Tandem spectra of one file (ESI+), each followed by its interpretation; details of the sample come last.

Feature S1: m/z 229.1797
strong (>30%): 81.0705 [C6H9+] 95.0860 [C7H11+] 229.1797 [C13H25O3+ precursor]
medium (5-30%): 85.1017 [C6H13+] 89.0602 103.0757 [C5H11O2+] 137.1327 [C10H17+ (C3H8O3 lost)] 147.0683 148.0872 155.1430 [C10H19O+ (C3H6O2 lost)] 173.1537 [C10H21O2+ (C3H4O lost)] 187.0984 188.1065
weak (<5%): 83.0861 [C6H11+] 86.1056 96.0903 106.0416 109.1027 117.0922 122.0727 134.0724 147.0807 149.0821 156.1485 161.0841 188.0937 189.1143 190.1114
Assignment: Probably MG 10:0, C13H26O4, as [M+H-H2O]+. (p = 0.70). tR 6.0 min.

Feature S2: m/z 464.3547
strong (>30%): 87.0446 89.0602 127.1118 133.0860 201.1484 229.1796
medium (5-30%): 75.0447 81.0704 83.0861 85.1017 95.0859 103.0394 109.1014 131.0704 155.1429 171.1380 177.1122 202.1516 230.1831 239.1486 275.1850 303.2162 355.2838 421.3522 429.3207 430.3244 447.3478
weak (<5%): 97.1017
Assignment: Low-mass fragments fit 131.0704 C6H11O3+, 127.1118 C8H15O+, 109.1014 C8H13+, 103.0394 C4H7O3+, 95.0859 C7H11+, 89.0602 C4H9O2+, 87.0446 C4H7O2+, 85.1017 C6H13+, 83.0861 C6H11+, 81.0704 C6H9+, 75.0447 C3H7O2+. Often a marker: 89.0602 (polyethylene glycol unit); isomers are possible. tR 5.7 min.

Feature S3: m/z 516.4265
strong (>30%): 201.1484 [C11H21O3+] 337.2733
medium (5-30%): 81.0704 [C6H9+] 95.0859 [C7H11+] 109.1014 [C8H13+] 127.1118 [C8H15O+] 145.1222 [C8H17O2+] 202.1517 263.2366 [C18H31O+] 338.2767 463.3776 [C29H51O4+ (2 H2O + NH3 lost)] 464.3809
weak (<5%): 83.0861 [C6H11+] 89.0602 93.0703 97.1016 107.0858 119.0857 121.1013 123.1169 133.1010 135.1168 147.1168 161.1324 175.1480 227.1278 245.2260 [C18H29+] 313.2732
Assignment: Tentative composition C29H58NO6+. tR 5.8 min.

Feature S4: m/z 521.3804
strong (>30%): 521.3813 [C29H54NaO6+ precursor]
medium (5-30%): 201.1484 [C11H21O3+] 309.2784 321.2397 [C18H34NaO3+] 377.2660 [C21H38NaO4+]
weak (<5%): 81.0705 [C6H9+] 83.0497 [C5H7O+] 85.1025 89.0602 93.0712 95.0861 [C7H11+] 97.1016 [C7H13+] 101.0603 [C5H9O2+] 107.0867 109.1013 [C8H13+] 127.1135 133.0860 184.0759 202.1550 283.2628 [C18H35O2+] 310.2824 321.2039 [C17H30NaO4+] 322.2431 369.3440 378.2700 385.3304 [C23H45O4+] 503.3932 504.4018
Assignment: Tentative composition C29H54NaO6+. tR 5.9 min.

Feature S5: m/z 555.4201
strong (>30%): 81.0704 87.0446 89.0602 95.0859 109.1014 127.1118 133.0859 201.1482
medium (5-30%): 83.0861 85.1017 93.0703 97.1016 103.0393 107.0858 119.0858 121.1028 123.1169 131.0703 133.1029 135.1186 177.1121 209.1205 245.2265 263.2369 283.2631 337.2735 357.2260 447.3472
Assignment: Low-mass fragments fit 123.1169 C9H15+, 119.0858 C9H11+, 109.1014 C8H13+, 107.0858 C8H11+, 103.0393 C4H7O3+, 97.1016 C7H13+, 95.0859 C7H11+, 93.0703 C7H9+, 89.0602 C4H9O2+, 87.0446 C4H7O2+, 85.1017 C6H13+, 83.0861 C6H11+, 81.0704 C6H9+. Often a marker: 89.0602 (polyethylene glycol unit); isomers are possible. tR 5.7 min.

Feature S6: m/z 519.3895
strong (>30%): 83.0497 [C5H7O+] 101.0600 [C5H9O2+] 385.3307 [C23H45O4+] 503.3936
medium (5-30%): 81.0704 [C6H9+] 83.0860 [C6H11+] 85.0653 [C5H9O+] 87.0445 [C4H7O2+] 95.0859 [C7H11+] 97.1015 [C7H13+] 99.0444 [C5H7O2+] 103.0756 [C5H11O2+] 109.1014 [C8H13+] 111.1170 [C8H15+] 119.0704 [C5H11O3+] 123.1169 [C9H15+] 237.1329 [C10H21O6+] 255.1434 [C10H23O7+] 337.3094 [C22H41O2+] 367.3203 [C23H43O3+] 369.3358 [C23H45O3+] 383.3152 [C23H43O4+] 384.3185 501.3780 [C28H53O7+ (H2O lost)] 502.3815
weak (<5%): 93.0703 [C7H9+] 137.1322 [C10H17+] 485.3839
Assignment: Tentative composition C28H55O8+. (p = 0.80). tR 5.6 min.
Chance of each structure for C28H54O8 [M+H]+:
  CCCCCCCCC=CCCCCCCCC(=O)OCC(CO)(CO)COCC(CO)(CO)CO, p=15%
  13-(beta-glucosyloxy)docosanoic acid, CCCCCCCCCC(CCCCCCCCCCCC(=O)O)OC1OC(CO)C(O)C(O)C1O, p=6%
  not listed, p=79%

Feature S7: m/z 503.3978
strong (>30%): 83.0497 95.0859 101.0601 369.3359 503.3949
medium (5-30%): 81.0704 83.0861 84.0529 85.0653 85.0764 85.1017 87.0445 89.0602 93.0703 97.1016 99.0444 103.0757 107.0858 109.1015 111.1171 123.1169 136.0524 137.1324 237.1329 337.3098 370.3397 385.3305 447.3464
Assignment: Low-mass fragments fit 137.1324 C10H17+, 123.1169 C9H15+, 111.1171 C8H15+, 109.1015 C8H13+, 107.0858 C8H11+, 103.0757 C5H11O2+, 101.0601 C5H9O2+, 99.0444 C5H7O2+, 97.1016 C7H13+, 95.0859 C7H11+, 93.0703 C7H9+, 89.0602 C4H9O2+, 87.0445 C4H7O2+, 85.1017 C6H13+, 85.0764 C4H9N2+, 85.0653 C5H9O+, 83.0861 C6H11+, 83.0497 C5H7O+, 81.0704 C6H9+. tR 5.6 min.

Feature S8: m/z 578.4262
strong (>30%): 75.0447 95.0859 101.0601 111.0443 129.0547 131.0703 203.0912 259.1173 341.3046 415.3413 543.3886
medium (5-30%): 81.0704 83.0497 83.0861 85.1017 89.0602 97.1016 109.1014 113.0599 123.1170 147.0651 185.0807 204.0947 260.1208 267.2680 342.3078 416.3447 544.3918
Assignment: Losses from the precursor: H2O + NH3 to 543.3886. Tentative formulas, best first: C30H60NO9+ (score 0.79, explains 92%). Under C30H60NO9+: main product ions: 543.3886 C30H55O8+, 415.3413 C24H47O5+, 341.3046 C21H41O3+, 267.2680 C18H35O+, 259.1173 C12H19O6+, 203.0912 C9H15O5+, 185.0807 C9H13O4+, 147.0651 C6H11O4+, 131.0703 C6H11O3+, 129.0547 C6H9O3+, 123.1170 C9H15+, 113.0599 C6H9O2+, 111.0443 C6H7O2+, 109.1014 C8H13+, 101.0601 C5H9O2+, 97.1016 C7H13+, 95.0859 C7H11+, 89.0602 C4H9O2+, 85.1017 C6H13+, 83.0861 C6H11+, 83.0497 C5H7O+, 81.0704 C6H9+, 75.0447 C3H7O2+. tR 5.8 min.

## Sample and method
Listed for the study as a whole: Homo sapiens, environmental samples
Mass spectrometer: Orbitrap (Q-Exactive)
Preparation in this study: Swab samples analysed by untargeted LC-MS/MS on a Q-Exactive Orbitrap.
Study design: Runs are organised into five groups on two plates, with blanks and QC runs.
Material: swab
MassIVE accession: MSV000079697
